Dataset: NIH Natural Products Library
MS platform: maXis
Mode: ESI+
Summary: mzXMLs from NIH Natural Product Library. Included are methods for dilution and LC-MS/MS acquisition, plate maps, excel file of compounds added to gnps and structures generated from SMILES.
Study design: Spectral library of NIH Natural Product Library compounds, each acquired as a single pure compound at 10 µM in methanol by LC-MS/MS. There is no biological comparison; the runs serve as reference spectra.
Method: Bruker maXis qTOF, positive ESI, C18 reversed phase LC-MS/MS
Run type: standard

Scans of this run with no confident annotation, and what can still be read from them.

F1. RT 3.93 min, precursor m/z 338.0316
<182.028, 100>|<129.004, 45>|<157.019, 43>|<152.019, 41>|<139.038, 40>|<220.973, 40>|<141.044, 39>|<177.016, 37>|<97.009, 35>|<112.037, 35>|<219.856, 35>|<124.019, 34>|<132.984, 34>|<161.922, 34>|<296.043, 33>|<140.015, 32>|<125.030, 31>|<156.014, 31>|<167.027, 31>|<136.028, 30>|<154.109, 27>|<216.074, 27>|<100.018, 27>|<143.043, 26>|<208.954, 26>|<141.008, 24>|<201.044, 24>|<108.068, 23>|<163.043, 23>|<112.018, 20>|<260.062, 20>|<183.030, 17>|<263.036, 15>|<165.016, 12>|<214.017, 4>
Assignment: Best ion formula, uncertain: C14H13N2O4S2+. What was isolated is the M+1 isotope of that ion. (p = 0.69)

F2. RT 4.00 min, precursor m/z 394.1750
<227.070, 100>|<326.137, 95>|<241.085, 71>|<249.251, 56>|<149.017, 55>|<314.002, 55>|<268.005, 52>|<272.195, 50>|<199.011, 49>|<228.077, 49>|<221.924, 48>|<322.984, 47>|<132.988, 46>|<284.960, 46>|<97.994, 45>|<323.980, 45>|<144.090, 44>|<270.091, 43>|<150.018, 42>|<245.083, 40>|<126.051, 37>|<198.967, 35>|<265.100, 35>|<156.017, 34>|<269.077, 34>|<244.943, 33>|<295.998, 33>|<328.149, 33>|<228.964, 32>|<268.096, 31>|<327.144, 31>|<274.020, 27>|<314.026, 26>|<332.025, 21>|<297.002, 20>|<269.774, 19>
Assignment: [M+H]+ of C22H23N3O4; a weak lead is Cc1coc2cc3oc(=O)c(CCC(=O)NCCCn4ccnc4)c(C)c3cc12 or something close to it. Some main peaks are unassigned, so the spectrum may be mixed.

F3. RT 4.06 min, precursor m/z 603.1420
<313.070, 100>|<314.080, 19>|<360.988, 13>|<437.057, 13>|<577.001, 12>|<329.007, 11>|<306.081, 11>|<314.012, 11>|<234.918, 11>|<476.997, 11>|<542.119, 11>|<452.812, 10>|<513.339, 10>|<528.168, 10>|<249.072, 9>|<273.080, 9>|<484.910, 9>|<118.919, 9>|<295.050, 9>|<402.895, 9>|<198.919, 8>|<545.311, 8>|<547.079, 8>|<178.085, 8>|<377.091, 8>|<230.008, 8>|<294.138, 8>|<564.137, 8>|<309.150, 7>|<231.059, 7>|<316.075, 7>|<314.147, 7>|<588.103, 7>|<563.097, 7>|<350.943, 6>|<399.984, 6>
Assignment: [2M+Na]+ of C15H14O6; a weak lead is Fonsecin, COc1cc(O)cc2cc3c(c(O)c12)C(=O)CC(C)(O)O3 or something close to it. Another ion of the same compound would help confirm this. (p = 0.56).
Peak assignments: 273.080 = C8H17O10+; 437.057 = C22H13O10+ (loss of C8H15NaO2)

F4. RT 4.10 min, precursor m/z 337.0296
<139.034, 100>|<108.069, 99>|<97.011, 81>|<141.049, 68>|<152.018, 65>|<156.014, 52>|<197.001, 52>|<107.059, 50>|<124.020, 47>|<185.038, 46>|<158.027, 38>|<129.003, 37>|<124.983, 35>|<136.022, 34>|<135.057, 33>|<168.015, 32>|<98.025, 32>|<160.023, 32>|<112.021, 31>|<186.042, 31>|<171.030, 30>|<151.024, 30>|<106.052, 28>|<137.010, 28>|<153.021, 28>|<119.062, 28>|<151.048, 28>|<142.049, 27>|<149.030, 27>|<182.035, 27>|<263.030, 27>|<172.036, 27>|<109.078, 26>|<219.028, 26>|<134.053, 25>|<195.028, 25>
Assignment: Precursor loses C2H2O3 to 263.030. Fragments with one fitting formula: 109.078 C6H9N2+, 98.025 C4H4NO2+. Ranked ion formulas (unconfirmed): C14H13N2O4S2+, score 0.14. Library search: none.

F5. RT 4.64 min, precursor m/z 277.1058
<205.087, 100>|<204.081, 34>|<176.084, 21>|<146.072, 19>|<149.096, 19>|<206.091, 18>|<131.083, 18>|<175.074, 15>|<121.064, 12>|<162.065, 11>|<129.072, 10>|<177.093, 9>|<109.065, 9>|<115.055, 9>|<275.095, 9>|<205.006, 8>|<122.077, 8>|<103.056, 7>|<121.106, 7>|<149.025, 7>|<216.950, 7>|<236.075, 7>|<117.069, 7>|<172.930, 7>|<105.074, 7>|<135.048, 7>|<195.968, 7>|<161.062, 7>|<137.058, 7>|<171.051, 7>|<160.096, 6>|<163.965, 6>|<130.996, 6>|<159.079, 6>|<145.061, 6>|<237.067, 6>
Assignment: Ion C15H17O5+, likely [M+H]+ of C15H16O5; structure open. (p = 0.81).
Peak assignments: 103.056 = C8H7+ (loss of C7H10O5); 109.065 = C7H9O+ (loss of C8H8O4); 115.055 = C9H7+ (loss of C6H10O5); 117.069 = C9H9+ (loss of C6H8O5); 121.064 = C8H9O+ (loss of C7H8O4); 129.072 = C10H9+ (loss of C5H8O5); 130.996 = C4H3O5+ (loss of C11H14); 137.058 = C8H9O2+ (loss of C7H8O3); 149.025 = C8H5O3+ (loss of C7H12O2); 149.096 = C10H13O+ (loss of C5H4O4); 159.079 = C11H11O+ (loss of C4H6O4); 161.062 = C10H9O2+ (loss of C5H8O3); 175.074 = C11H11O2+ (loss of C4H6O3); 177.093 = C11H13O2+ (loss of C4H4O3); 205.087 = C12H13O3+ (loss of C3H4O2)
Candidates for C15H16O5 [M+H]+, with the chance of each: 2-(4-ethyl-7-methyl-2-oxochromen-5-yl)oxypropanoic acid, CCc1cc(=O)oc2cc(C)cc(OC(C)C(=O)O)c12, p=20%; 2-(4-ethyl-8-methyl-2-oxochromen-7-yl)oxypropanoic acid, CCc1cc(=O)oc2c(C)c(OC(C)C(=O)O)ccc12, p=11%; 2-(3,4,7-trimethyl-2-oxochromen-5-yl)oxypropanoic acid, Cc1cc(OC(C)C(=O)O)c2c(C)c(C)c(=O)oc2c1, p=8%; something else, p=61%

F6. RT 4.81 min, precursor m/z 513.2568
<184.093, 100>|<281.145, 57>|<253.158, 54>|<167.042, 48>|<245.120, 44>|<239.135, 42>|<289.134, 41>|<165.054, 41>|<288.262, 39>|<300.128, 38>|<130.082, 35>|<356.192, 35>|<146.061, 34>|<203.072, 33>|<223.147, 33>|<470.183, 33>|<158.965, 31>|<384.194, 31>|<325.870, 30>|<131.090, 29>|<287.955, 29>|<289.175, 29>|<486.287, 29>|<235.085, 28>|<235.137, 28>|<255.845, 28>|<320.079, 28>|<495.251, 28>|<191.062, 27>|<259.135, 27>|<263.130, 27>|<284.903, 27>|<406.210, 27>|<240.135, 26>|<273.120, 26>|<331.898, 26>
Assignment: Precursor loses H2O to 495.251. No formula scored well. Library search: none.

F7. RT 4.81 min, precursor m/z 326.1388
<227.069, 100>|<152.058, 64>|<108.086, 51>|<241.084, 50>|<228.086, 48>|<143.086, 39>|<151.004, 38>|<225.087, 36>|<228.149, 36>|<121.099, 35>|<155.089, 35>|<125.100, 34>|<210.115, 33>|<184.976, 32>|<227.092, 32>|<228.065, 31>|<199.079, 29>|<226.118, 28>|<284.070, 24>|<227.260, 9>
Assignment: Best ion formula, uncertain: C19H20NO4+. A better scan would help confirm this. Some main peaks are unassigned, so the spectrum may be mixed.

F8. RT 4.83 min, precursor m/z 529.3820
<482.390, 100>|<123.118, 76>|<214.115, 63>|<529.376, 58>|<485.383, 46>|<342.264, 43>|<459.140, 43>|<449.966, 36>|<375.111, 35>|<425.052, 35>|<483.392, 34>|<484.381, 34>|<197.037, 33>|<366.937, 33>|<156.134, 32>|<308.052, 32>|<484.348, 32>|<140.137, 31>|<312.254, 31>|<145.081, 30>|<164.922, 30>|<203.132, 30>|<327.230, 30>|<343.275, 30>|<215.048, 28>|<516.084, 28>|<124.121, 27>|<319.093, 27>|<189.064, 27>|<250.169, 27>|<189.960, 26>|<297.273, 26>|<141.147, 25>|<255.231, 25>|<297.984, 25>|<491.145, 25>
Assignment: Fragments with one fitting formula: 123.118 C9H15+. No formula scored well. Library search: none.

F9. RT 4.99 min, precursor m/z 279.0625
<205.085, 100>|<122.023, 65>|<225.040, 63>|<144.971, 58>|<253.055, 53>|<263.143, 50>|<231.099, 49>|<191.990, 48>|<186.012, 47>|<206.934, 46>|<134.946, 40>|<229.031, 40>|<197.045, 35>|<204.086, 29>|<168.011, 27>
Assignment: The ion is C15H12NaO4+. Another ion of the same compound would help confirm this. Some main peaks are unassigned, so the spectrum may be mixed.

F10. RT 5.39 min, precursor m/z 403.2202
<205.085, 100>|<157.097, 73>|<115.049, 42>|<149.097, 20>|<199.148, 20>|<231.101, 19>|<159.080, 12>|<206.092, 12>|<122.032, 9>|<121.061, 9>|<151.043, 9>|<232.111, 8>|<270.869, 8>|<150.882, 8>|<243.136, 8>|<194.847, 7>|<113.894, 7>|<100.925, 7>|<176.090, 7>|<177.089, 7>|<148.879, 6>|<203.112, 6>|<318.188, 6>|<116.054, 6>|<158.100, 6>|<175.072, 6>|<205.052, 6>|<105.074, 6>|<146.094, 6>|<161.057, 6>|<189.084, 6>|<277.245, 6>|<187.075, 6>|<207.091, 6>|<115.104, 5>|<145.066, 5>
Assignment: [M+H]+ of C22H30N2O5, probably CCc1cc(=O)oc2c(C)c(OC(C)C(=O)N(C(=O)NC(C)C)C(C)C)ccc12. (p = 0.71).
Peak assignments: 115.049 = C4H7N2O2+; 121.061 = C3H9N2O3+; 145.066 = C10H9O+; 149.097 = C10H13O+; 157.097 = C7H13N2O2+; 159.080 = C11H11O+; 161.057 = C5H9N2O4+; 175.072 = C6H11N2O4+; 176.090 = C7H14NO4+; 177.089 = C6H13N2O4+; 187.075 = C12H11O2+ (piece *c1ccc2c(CC)cc(=O)oc2c1C); 199.148 = C15H19+
Candidates for C22H30N2O5 [M+H]+, with the chance of each: CCc1cc(=O)oc2c(C)c(OC(C)C(=O)N(C(=O)NC(C)C)C(C)C)ccc12, p=71%; something else, p=29%

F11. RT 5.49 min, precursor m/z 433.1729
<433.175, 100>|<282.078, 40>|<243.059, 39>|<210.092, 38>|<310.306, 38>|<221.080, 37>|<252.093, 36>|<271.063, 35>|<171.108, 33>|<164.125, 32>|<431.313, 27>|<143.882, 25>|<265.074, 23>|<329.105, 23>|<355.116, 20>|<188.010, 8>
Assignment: [M+Na]+ of C23H26N2O5; a weak lead is CC1(C)CC(=O)c2c(O)cc(OCC(=O)N3CCN(c4ccccc4)CC3)cc2O1 or something close to it. Another ion of the same compound would help confirm this. (p = 0.54).
Peak assignments: 210.092 = C14H12NO+; 271.063 = C15H11O5+ (loss of C8H15N2Na); 282.078 = C16H12NO4+ (loss of C7H14NNaO); 433.175 = C23H26N2NaO5+ (precursor)

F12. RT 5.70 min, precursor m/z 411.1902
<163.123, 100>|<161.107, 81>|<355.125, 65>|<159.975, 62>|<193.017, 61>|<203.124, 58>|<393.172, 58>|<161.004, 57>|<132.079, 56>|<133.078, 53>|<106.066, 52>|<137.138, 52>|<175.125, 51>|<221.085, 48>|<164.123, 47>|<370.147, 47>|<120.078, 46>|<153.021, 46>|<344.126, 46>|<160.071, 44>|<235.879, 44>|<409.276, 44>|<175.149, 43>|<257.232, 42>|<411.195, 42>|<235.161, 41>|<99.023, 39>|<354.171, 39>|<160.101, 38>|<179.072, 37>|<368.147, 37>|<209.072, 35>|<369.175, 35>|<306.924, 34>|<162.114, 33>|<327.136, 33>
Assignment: [M+H]+ of C23H26N2O5; probably CC1(C)CC(=O)c2c(O)cc(OCC(=O)N3CCN(c4ccccc4)CC3)cc2O1 or a near isomer. Likely class: Diazinanes. (p = 0.74).
Peak assignments: 106.066 = C7H8N+; 132.079 = C9H10N+; 133.078 = C8H9N2+; 161.107 = C10H13N2+; 162.114 = C7H16NO3+; 163.123 = C10H15N2+; 175.125 = C11H15N2+; 175.149 = C13H19+; 179.072 = C10H11O3+; 209.072 = C13H9N2O+; 344.126 = C22H18NO3+ (loss of CH9NO2); 354.171 = C21H24NO4+ (loss of C2H3NO); 368.147 = C21H22NO5+ (loss of C2H5N); 369.175 = C22H25O5+ (loss of CH2N2); 411.195 = C23H27N2O5+ (precursor)
Candidates for C23H26N2O5 [M+H]+, with the chance of each: CC1(C)CC(=O)c2c(O)cc(OCC(=O)N3CCN(c4ccccc4)CC3)cc2O1, p=43%; CC1(C)CC(=O)c2c(O)cc(OCC(=O)N3CCCCC3c3cccnc3)cc2O1, p=4%; something else, p=53%

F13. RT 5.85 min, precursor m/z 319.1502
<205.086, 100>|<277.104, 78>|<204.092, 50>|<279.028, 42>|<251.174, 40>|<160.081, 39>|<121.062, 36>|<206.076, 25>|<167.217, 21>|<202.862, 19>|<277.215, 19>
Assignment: Best ion formula, uncertain: C18H23O5+. A better scan would help confirm this. Some main peaks are unassigned, so the spectrum may be mixed.

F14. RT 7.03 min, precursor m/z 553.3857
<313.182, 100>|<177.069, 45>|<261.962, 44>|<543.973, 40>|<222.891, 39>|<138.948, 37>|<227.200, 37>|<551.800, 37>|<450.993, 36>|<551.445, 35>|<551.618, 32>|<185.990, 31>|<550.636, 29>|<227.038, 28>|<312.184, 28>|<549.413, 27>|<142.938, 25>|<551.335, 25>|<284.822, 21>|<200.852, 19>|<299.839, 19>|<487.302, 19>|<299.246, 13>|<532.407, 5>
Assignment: Best ion formula, uncertain: C33H54NaO5+. Another ion of the same compound would help confirm this. Some main peaks are unassigned, so the spectrum may be mixed.

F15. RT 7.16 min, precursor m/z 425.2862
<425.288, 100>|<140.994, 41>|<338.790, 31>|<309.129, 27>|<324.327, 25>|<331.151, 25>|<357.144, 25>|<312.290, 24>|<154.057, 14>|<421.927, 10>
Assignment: [M+Na]+ of C22H42O6; a weak lead is Span 40, CCCCCCCCCCCCCCCC(=O)OCC(O)C1OCC(O)C1O or something close to it.

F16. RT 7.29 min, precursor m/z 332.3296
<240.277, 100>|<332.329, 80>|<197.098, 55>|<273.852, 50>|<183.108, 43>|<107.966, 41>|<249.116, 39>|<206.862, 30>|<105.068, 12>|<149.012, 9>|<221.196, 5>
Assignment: Best ion formula, uncertain: C23H42N+. A better scan would help confirm this. Some main peaks are unassigned, so the spectrum may be mixed.
